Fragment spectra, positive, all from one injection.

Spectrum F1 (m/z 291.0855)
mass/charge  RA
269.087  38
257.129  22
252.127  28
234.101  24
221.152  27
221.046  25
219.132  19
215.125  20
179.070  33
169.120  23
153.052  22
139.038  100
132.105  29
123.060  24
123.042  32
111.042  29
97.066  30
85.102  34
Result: Ion formula probably C15H15O6+. This scan alone may not settle the call. Much of the strong signal is not assigned to this ion. It comes off at 101 s.

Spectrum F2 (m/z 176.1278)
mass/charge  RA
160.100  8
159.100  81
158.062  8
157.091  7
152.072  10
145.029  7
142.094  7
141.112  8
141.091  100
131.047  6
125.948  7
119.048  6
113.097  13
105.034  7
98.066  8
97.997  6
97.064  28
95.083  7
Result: The ion is C8H18NO3+. This scan alone may not settle the call. It comes off at 106 s.
Fragment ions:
- 97.064: C6H9O+ loss of C2H9NO2
- 113.097: C7H13O+ loss of CH5NO2
- 141.091: C8H13O2+ loss of H2O + NH3

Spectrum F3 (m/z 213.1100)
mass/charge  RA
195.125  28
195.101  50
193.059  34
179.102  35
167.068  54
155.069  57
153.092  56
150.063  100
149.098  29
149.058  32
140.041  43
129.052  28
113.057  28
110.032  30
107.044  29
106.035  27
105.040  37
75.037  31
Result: Ion formula probably C9H18NaO4+. The call may need more than this one scan. Much of the strong signal is not assigned to this ion. It comes off at 106 s.

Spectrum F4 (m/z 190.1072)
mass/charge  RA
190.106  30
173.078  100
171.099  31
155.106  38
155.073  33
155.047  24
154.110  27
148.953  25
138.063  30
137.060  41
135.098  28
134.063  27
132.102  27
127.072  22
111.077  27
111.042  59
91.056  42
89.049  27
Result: Ion formula probably C8H16NO4+. Much of the strong signal is not assigned to this ion. It comes off at 105 s.

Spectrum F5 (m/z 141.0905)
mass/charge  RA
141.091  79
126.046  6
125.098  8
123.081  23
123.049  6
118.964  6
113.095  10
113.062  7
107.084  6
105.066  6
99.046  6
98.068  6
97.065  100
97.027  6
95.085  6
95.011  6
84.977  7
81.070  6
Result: The ion is C8H13O2+. This scan alone may not settle the call. It comes off at 103 s.
Fragment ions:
- 81.070: C6H9+ loss of C2H4O2
- 95.085: C7H11+ loss of CH2O2
- 97.065: C6H9O+ loss of C2H4O
- 113.095: C7H13O+ loss of CO
- 123.081: C8H11O+ loss of H2O
- 141.091: precursor

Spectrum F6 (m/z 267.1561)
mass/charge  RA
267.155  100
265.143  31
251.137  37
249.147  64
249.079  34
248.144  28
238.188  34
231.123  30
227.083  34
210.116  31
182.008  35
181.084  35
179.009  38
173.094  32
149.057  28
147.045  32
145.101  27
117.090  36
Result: Ion formula probably C13H24NaO4+. This scan alone may not settle the call. It comes off at 104 s.

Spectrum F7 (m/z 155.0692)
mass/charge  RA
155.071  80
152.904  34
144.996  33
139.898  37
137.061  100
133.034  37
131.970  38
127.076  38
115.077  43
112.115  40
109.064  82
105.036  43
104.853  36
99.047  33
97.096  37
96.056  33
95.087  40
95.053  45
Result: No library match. No formula scored well. Precursor loses CH2O2 to 109.064. It comes off at 111 s.

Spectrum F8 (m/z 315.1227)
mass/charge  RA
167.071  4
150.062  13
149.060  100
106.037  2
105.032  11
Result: [M+H]+ of C18H18O5; a weak lead is Diethylene glycol dibenzoate, O=C(OCCOCCOC(=O)c1ccccc1)c1ccccc1 or something close to it. This scan alone may not settle the call. It comes off at 115 s.
Fragment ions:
- 149.060: C9H9O2+ loss of C9H10O3
Structure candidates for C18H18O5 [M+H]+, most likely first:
- 0.31 Diethylene glycol dibenzoate, O=C(OCCOCCOC(=O)c1ccccc1)c1ccccc1
- 0.69 none of these

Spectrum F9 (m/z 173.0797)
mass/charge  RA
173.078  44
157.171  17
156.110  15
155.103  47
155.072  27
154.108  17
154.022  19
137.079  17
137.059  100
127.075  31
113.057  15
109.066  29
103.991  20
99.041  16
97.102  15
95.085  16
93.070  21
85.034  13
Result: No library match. No formula scored well. Precursor loses 2 H2O to 137.059, CH2O2 to 127.075, C2H4O2 to 113.057. Fragments with one fitting formula: 97.102 C7H13+, 95.085 C7H11+, 93.070 C7H9+. It comes off at 108 s.

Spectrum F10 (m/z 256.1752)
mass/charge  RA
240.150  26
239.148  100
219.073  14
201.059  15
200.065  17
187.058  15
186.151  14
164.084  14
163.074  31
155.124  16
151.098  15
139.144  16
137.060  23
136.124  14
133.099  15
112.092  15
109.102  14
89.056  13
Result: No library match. No formula scored well. Precursor loses NH3 to 239.148. Fragments with one fitting formula: 109.102 C8H13+. It comes off at 114 s.

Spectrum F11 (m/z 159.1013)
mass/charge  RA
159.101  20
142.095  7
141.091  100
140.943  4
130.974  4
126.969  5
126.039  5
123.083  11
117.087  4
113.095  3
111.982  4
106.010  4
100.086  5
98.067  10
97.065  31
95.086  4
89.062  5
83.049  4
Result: Ion C8H15O3+, likely [M+H]+ of C8H14O3; structure open. This scan alone may not settle the call. It comes off at 105 s.
Fragment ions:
- 95.086: C7H11+ loss of CH2O2 + H2O
- 97.065: C6H9O+ loss of C2H6O2
- 141.091: C8H13O2+ loss of H2O
- 159.101: precursor

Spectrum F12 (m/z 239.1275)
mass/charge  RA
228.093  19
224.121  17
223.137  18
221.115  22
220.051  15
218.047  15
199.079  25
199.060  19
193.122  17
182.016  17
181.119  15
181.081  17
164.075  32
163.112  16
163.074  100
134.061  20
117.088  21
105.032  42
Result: Ion C13H19O4+, likely [M+H]+ of C13H18O4; structure open. Much of the strong signal is not assigned to this ion. It comes off at 94 s.

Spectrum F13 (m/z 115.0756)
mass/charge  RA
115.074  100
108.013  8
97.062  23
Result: The ion is C6H11O2+. This scan alone may not settle the call. It comes off at 111 s.

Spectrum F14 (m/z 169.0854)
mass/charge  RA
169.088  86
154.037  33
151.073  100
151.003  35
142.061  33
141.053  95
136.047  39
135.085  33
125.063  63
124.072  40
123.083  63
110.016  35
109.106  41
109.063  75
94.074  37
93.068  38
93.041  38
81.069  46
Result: The ion is C9H13O3+. This scan alone may not settle the call. It comes off at 112 s.

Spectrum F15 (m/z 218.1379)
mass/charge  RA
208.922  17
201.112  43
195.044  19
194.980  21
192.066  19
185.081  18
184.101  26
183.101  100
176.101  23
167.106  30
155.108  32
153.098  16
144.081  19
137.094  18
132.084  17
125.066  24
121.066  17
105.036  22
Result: The ion is C10H20NO4+. This scan alone may not settle the call. Much of the strong signal is not assigned to this ion. It comes off at 94 s.

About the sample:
Sample origin: Homo sapiens
MS platform: maXis
Preparation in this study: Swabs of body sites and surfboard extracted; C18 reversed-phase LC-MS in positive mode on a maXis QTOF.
Material: skin swab: Foot
Method: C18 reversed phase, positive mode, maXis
Data set: Surferbiome Ireland
